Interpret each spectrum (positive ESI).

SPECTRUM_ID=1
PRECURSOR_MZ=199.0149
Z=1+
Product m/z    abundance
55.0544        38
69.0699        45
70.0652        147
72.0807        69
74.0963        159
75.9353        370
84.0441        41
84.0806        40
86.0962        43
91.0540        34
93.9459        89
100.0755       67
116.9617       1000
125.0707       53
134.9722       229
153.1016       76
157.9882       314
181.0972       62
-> No annotation. Observed at 341 s.

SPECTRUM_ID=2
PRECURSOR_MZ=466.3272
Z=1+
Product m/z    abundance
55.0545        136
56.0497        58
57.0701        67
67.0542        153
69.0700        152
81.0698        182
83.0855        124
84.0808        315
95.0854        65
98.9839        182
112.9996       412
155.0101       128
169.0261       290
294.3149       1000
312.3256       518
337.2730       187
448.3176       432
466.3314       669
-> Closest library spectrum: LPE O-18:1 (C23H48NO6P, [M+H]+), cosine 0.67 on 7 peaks; too weak to name it. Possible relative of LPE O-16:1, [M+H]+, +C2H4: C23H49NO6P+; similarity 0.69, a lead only. Formula candidates: C23H49NO6P+ (97% of fragment height). The first would be C23H48NO6P as [M+H]+. Under C23H49NO6P+: peaks explained: 448.3176 C23H47NO5P+, 337.2730 C21H37O3+, 312.3256 C20H42NO+, 294.3149 C20H40N+, 169.0261 C4H10O5P+, 155.0101 C3H8O5P+, 112.9996 CH6O4P+, 98.9839 H4O4P+, 95.0854 C7H11+, 84.0808 C5H10N+, 83.0855 C6H11+, 81.0698 C6H9+, 69.0700 C5H9+, 67.0542 C5H7+, 57.0701 C4H9+, 56.0497 C3H6N+, 55.0545 C4H7+. Neutral losses: H2O to 448.3176. Observed at 186 s.

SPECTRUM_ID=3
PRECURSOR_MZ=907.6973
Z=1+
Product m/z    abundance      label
67.0543        535            C5H7+
69.0699        165            C5H9+
71.0855        103            C5H11+
79.0540        195            C6H7+
81.0697        379            C6H9+
83.0852        65             C6H11+
91.0541        172            C7H7+
93.0697        213            C7H9+
95.0853        396            C7H11+
105.0699       125            C8H9+
107.0853       119            C8H11+
109.1011       119            C8H13+
121.1011       62             C9H13+
333.2027       156            C18H30NaO4+
819.6068       409
861.6597       60
889.6827       182
907.6966       1000           C55H96NaO8+ precursor
-> Best ion formula, uncertain: C55H96NaO8+. Observed at 264 s.

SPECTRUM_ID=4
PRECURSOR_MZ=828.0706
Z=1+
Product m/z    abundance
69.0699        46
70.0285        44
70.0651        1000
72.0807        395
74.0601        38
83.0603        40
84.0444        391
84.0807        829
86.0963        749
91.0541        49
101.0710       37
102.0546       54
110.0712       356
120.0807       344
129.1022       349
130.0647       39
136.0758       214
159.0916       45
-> Low-mass fragments fit 136.0758 C8H10NO+, 129.1022 C6H13N2O+, 120.0807 C8H10N+, 110.0712 C5H8N3+, 102.0546 C4H8NO2+, 86.0963 C5H12N+, 84.0807 C5H10N+, 84.0444 C4H6NO+, 72.0807 C4H10N+, 70.0651 C4H8N+. Possible markers: 136.0758 (tyrosine immonium), 120.0807 (phenylalanine immonium), 110.0712 (histidine immonium). Observed at 359 s.

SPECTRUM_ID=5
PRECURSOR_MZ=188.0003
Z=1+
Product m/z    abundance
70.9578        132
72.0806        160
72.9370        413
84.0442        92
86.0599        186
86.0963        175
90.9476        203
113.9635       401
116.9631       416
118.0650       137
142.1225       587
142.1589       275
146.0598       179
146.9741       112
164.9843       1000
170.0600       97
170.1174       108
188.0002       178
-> Likely inorganic or metal-containing ion. Observed at 138 s.

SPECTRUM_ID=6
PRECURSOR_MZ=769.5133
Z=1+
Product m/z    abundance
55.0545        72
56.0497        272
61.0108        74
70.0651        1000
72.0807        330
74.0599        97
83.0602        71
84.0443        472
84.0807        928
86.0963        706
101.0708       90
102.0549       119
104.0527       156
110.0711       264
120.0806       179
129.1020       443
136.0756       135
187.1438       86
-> Low-mass fragments fit 136.0756 C8H10NO+, 129.1020 C6H13N2O+, 120.0806 C8H10N+, 110.0711 C5H8N3+, 102.0549 C4H8NO2+, 101.0708 C4H9N2O+, 86.0963 C5H12N+, 84.0807 C5H10N+, 84.0443 C4H6NO+, 83.0602 C4H7N2+, 74.0599 C3H8NO+, 72.0807 C4H10N+, 70.0651 C4H8N+, 56.0497 C3H6N+, 55.0545 C4H7+. Possible markers: 120.0806 (phenylalanine immonium), 110.0711 (histidine immonium), 86.0963 (leucine or isoleucine immonium). Observed at 159 s.

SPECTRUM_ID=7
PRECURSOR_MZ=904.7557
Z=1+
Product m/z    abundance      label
67.0542        912            C5H7+
69.0699        346            C5H9+
71.0855        196            C5H11+
79.0541        544            C6H7+
81.0698        1000           C6H9+
83.0853        199            C6H11+
91.0541        373            C7H7+
93.0697        521            C7H9+
95.0489        167            C6H7O+
95.0854        770            C7H11+
105.0697       254            C8H9+
107.0854       283            C8H11+
109.1010       240            C8H13+
119.0854       179            C9H11+
121.1010       198            C9H13+
277.2161       211            C18H29O2+
575.5021       472            C37H67O4+
613.4811       198
-> Best ion formula, uncertain: C55H102NO8+. Observed at 297 s.

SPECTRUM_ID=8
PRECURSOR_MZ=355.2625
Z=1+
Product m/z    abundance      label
67.0543        101            C5H7+
79.0541        75             C6H7+
81.0697        184            C6H9+
93.0697        105            C7H9+
95.0854        132            C7H11+
105.0697       151            C8H9+
107.0856       111            C8H11+
109.1009       80             C8H13+
119.0852       115            C9H11+
133.1012       102            C10H13+
145.1005       138            C11H13+
147.1169       81             C11H15+
157.1006       74             C12H13+
159.1167       142            C12H15+
213.1630       120            C16H21+
218.8680       184
308.8979       135
355.2618       1000           C24H35O2+ precursor
-> Likely formula C24H38O4 ([M+H-2H2O]+, ion C24H35O2+). Observed at 188 s.
Ranked candidates for C24H38O4 [M+H-2H2O]+: Apocholic acid, CC(CCC(=O)O)C1CCC2=C3CCC4CC(O)CCC4(C)C3CC(O)C21C, p=25%; not listed, p=75%

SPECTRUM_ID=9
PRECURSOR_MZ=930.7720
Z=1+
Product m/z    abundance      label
67.0543        1000           C5H7+
69.0699        428            C5H9+
79.0542        537            C6H7+
81.0698        969            C6H9+
83.0854        200            C6H11+
91.0540        395            C7H7+
93.0698        579            C7H9+
95.0854        729            C7H11+
105.0699       225            C8H9+
107.0854       310            C8H11+
109.1010       258            C8H13+
119.0851       189            C9H11+
121.1010       239            C9H13+
135.1165       192            C10H15+
277.2162       203            C18H29O2+
601.5182       365            C39H69O4+
613.4796       236
615.4938       155
-> Likely formula C57H100O8 ([M+NH4]+, ion C57H104NO8+). Observed at 306 s.

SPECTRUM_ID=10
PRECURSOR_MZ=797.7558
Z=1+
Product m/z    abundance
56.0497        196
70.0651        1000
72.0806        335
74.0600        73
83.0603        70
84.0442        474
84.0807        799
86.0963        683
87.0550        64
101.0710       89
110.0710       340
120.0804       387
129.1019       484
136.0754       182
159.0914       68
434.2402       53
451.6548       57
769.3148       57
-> Low-mass fragments fit 159.0914 C10H11N2+, 136.0754 C8H10NO+, 129.1019 C6H13N2O+, 120.0804 C8H10N+, 110.0710 C5H8N3+, 101.0710 C4H9N2O+, 87.0550 C3H7N2O+, 86.0963 C5H12N+, 84.0807 C5H10N+, 84.0442 C4H6NO+, 83.0603 C4H7N2+, 74.0600 C3H8NO+, 72.0806 C4H10N+, 70.0651 C4H8N+, 56.0497 C3H6N+. Possible markers: 136.0754 (tyrosine immonium), 120.0804 (phenylalanine immonium), 110.0710 (histidine immonium). Observed at 358 s.

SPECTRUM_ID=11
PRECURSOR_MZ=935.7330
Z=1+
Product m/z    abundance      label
67.0542        539            C5H7+
69.0699        247            C5H9+
79.0541        337            C6H7+
81.0698        622            C6H9+
83.0854        194            C6H11+
91.0543        147            C7H7+
93.0697        256            C7H9+
95.0854        433            C7H11+
105.0697       119            C8H9+
107.0854       204            C8H11+
109.1009       203            C8H13+
247.1299       126            C13H20NaO3+
305.9799       103
335.2186       143            C18H32NaO4+
653.4709       189
847.6389       874            C52H88NaO7+ (C5H12O lost)
917.7146       301
935.7275       1000           C57H100NaO8+ precursor
-> Best ion formula, uncertain: C57H100NaO8+. Observed at 332 s.

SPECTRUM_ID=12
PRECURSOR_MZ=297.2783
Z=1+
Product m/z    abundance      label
55.0544        672            C4H7+
57.0701        559            C4H9+
67.0543        667            C5H7+
69.0699        1000           C5H9+
71.0855        342            C5H11+
79.0542        343            C6H7+
81.0697        890            C6H9+
83.0853        519            C6H11+
93.0699        632            C7H9+
95.0854        826            C7H11+
97.1011        465            C7H13+
107.0853       367            C8H11+
109.1009       418            C8H13+
121.1008       533            C9H13+
135.1165       432            C10H15+
247.2420       546            C18H31+ (CH6O2 lost)
265.2527       375            C18H33O+ (CH4O lost)
279.2314       520
-> Tentatively the lipid FA 18:1 methyl ester (C19H36O2, [M+H]+). Observed at 137 s.

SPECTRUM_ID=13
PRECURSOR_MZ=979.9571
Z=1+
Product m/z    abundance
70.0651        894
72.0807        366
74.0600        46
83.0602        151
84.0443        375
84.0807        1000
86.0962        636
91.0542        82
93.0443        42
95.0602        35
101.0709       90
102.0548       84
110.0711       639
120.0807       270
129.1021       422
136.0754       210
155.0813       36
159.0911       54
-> Low-mass fragments fit 159.0911 C10H11N2+, 136.0754 C8H10NO+, 129.1021 C6H13N2O+, 120.0807 C8H10N+, 110.0711 C5H8N3+, 102.0548 C4H8NO2+, 101.0709 C4H9N2O+, 91.0542 C7H7+, 86.0962 C5H12N+, 84.0807 C5H10N+, 84.0443 C4H6NO+, 83.0602 C4H7N2+, 72.0807 C4H10N+, 70.0651 C4H8N+. Possible markers: 136.0754 (tyrosine immonium), 120.0807 (phenylalanine immonium), 110.0711 (histidine immonium). Observed at 370 s.

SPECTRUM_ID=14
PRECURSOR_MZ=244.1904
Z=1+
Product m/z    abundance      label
55.0545        182            C4H7+
57.0701        71             C4H9+
69.0699        184            C5H9+
72.0808        141            C4H10N+
81.0698        200            C6H9+
83.0854        202            C6H11+
86.0963        163            C5H12N+
93.0697        119            C7H9+
95.0854        141            C7H11+
97.1010        120            C7H13+
107.0855       68             C8H11+
112.0503       1000
130.0648       66
163.1477       178            C12H19+ (CH7NO3 lost)
181.1586       160            C12H21O+ (CH5NO2 lost)
198.1857       62             C12H24NO+ (CH2O2 lost)
226.1806       344            C13H24NO2+ (H2O lost)
227.1646       57             C13H23O3+ (NH3 lost)
-> Likely formula C13H25NO3 ([M+H]+, ion C13H26NO3+). Observed at 200 s.
Ranked candidates for C13H25NO3 [M+H]+: 13-amino-13-oxotridecanoic acid, NC(=O)CCCCCCCCCCCC(=O)O (in silico), p=10%; not listed, p=90%

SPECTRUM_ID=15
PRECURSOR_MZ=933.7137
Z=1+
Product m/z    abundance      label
67.0543        583            C5H7+
69.0698        148            C5H9+
79.0541        337            C6H7+
81.0698        674            C6H9+
91.0542        270            C7H7+
93.0697        294            C7H9+
95.0854        421            C7H11+
107.0853       148            C8H11+
109.1008       170            C8H13+
335.2174       264
621.4802       176
653.4749       209
680.4930       210
764.5903       229            C47H81NaO6+•
793.5961       241
845.6230       1000           C52H86NaO7+ (C5H12O lost)
915.7018       396            C57H96NaO7+ (H2O lost)
933.7125       859            C57H98NaO8+ precursor
-> Best ion formula, uncertain: C57H98NaO8+. Observed at 257 s.

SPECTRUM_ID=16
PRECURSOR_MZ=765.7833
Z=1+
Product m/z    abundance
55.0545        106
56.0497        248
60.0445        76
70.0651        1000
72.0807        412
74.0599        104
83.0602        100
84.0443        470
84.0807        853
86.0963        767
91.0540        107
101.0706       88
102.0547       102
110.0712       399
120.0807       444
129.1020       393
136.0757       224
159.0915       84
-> Low-mass fragments fit 159.0915 C10H11N2+, 136.0757 C8H10NO+, 129.1020 C6H13N2O+, 120.0807 C8H10N+, 110.0712 C5H8N3+, 102.0547 C4H8NO2+, 101.0706 C4H9N2O+, 91.0540 C7H7+, 86.0963 C5H12N+, 84.0807 C5H10N+, 84.0443 C4H6NO+, 83.0602 C4H7N2+, 74.0599 C3H8NO+, 72.0807 C4H10N+, 70.0651 C4H8N+, 60.0445 C2H6NO+, 56.0497 C3H6N+, 55.0545 C4H7+. Possible markers: 136.0757 (tyrosine immonium), 120.0807 (phenylalanine immonium), 110.0712 (histidine immonium). Observed at 156 s.

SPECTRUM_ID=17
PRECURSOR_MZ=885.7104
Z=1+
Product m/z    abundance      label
67.0543        400            C5H7+
71.0854        366            C5H11+
79.0541        99             C6H7+
81.0698        532            C6H9+
83.0854        174            C6H11+
85.1010        225            C6H13+
93.0699        124            C7H9+
95.0853        435            C7H11+
109.1009       229            C8H13+
181.0475       162
335.2163       280            C15H31N2O6+
461.3611       524            C29H49O4+
573.4822       247            C32H65N2O6+
629.4716       187            C34H65N2O8+
745.5916       266            C41H81N2O9+
797.6235       1000           C45H85N2O9+ (C5H12O lost)
867.7050       361
885.7104       854            C50H97N2O10+ precursor
-> Best ion formula, uncertain: C50H97N2O10+. Another ion of the same compound would help confirm this. Observed at 326 s.

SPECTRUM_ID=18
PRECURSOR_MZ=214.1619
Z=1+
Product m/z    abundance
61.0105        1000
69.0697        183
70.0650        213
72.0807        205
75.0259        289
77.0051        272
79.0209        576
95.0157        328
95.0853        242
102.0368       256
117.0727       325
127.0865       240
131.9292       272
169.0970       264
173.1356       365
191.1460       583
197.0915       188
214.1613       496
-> Low-mass fragments fit 95.0853 C7H11+, 72.0807 C4H10N+, 70.0650 C4H8N+, 69.0697 C5H9+. Possible markers: 70.0650 (proline immonium). Observed at 185 s.

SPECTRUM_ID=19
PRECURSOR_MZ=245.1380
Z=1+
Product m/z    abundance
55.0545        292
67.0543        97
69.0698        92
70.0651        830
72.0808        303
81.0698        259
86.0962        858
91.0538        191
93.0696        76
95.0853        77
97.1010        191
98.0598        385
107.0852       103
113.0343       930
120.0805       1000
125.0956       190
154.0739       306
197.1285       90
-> Neutral losses: C3H9NO2 to 154.0739. Low-mass fragments fit 125.0956 C8H13O+, 120.0805 C8H10N+, 107.0852 C8H11+, 98.0598 C5H8NO+, 97.1010 C7H13+, 95.0853 C7H11+, 93.0696 C7H9+, 86.0962 C5H12N+, 81.0698 C6H9+, 72.0808 C4H10N+, 70.0651 C4H8N+, 69.0698 C5H9+, 67.0543 C5H7+, 55.0545 C4H7+. Possible markers: 120.0805 (phenylalanine immonium), 86.0962 (leucine or isoleucine immonium), 70.0651 (proline immonium). Observed at 145 s.

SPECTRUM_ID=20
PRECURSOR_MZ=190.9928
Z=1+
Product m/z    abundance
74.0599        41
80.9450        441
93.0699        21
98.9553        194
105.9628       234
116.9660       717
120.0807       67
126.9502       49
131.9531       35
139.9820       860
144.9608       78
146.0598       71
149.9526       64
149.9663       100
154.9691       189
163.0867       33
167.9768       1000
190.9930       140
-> Likely inorganic or metal-containing ion. Observed at 145 s.

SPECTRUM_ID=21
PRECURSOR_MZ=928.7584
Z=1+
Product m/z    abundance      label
67.0543        978            C5H7+
69.0699        275            C5H9+
79.0541        533            C6H7+
81.0698        1000           C6H9+
91.0541        396            C7H7+
93.0697        572            C7H9+
95.0490        169            C6H7O+
95.0854        737            C7H11+
105.0699       303            C8H9+
107.0853       242            C8H11+
109.1008       230            C8H13+
119.0855       199            C9H11+
121.1009       216            C9H13+
133.1011       188            C10H13+
135.1164       126            C10H15+
277.2154       150            C18H29O2+
599.5039       317            C39H67O4+
613.4801       207            C39H65O5+
-> Best ion formula, uncertain: C57H102NO8+. Observed at 258 s.

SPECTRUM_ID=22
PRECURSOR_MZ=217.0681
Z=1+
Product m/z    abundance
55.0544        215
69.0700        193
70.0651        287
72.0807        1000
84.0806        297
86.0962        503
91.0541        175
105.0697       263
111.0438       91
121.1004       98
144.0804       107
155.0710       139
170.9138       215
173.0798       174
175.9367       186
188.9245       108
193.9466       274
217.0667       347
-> Low-mass fragments fit 144.0804 C10H10N+, 105.0697 C8H9+, 91.0541 C7H7+, 70.0651 C4H8N+, 55.0544 C4H7+. Possible markers: 91.0541 (benzyl or tropylium), 70.0651 (proline immonium). Observed at 82 s.

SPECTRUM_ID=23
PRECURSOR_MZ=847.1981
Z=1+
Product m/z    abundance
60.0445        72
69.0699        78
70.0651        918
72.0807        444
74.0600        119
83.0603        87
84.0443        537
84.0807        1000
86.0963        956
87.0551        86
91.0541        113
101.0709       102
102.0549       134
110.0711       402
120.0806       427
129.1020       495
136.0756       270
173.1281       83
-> Low-mass fragments fit 173.1281 C8H17N2O2+, 136.0756 C8H10NO+, 129.1020 C6H13N2O+, 120.0806 C8H10N+, 110.0711 C5H8N3+, 102.0549 C4H8NO2+, 101.0709 C4H9N2O+, 91.0541 C7H7+, 87.0551 C3H7N2O+, 86.0963 C5H12N+, 84.0807 C5H10N+, 84.0443 C4H6NO+, 83.0603 C4H7N2+, 74.0600 C3H8NO+, 72.0807 C4H10N+, 70.0651 C4H8N+, 69.0699 C5H9+, 60.0445 C2H6NO+. Possible markers: 136.0756 (tyrosine immonium), 120.0806 (phenylalanine immonium), 110.0711 (histidine immonium). Observed at 158 s.

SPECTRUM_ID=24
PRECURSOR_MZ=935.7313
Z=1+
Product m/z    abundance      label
67.0543        514            C5H7+
69.0698        201            C5H9+
79.0541        236            C6H7+
81.0698        502            C6H9+
91.0541        207            C7H7+
93.0698        268            C7H9+
95.0854        416            C7H11+
109.1012       161            C8H13+
121.1010       152            C9H13+
335.2188       181            C18H32NaO4+
653.4741       145            C39H66NaO6+
682.5133       177            C41H71NaO6+•
765.5972       135            C47H82NaO6+
766.6066       166            C47H83NaO6+•
795.6089       236            C48H84NaO7+
847.6395       930            C52H88NaO7+ (C5H12O lost)
917.7173       390            C57H98NaO7+ (H2O lost)
935.7281       1000           C57H100NaO8+ precursor
-> Best ion formula, uncertain: C57H100NaO8+. Observed at 300 s.

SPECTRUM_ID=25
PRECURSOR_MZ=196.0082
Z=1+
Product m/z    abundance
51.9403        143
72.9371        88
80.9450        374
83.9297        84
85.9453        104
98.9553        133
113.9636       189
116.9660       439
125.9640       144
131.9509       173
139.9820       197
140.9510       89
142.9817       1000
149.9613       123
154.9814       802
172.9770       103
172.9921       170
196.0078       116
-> Likely inorganic or metal-containing ion. Observed at 137 s.

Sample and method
MS platform: Q Exactive
Sample: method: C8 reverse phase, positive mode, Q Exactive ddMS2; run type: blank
Project: Mice GIMap Small-Intestine Positive
Accession: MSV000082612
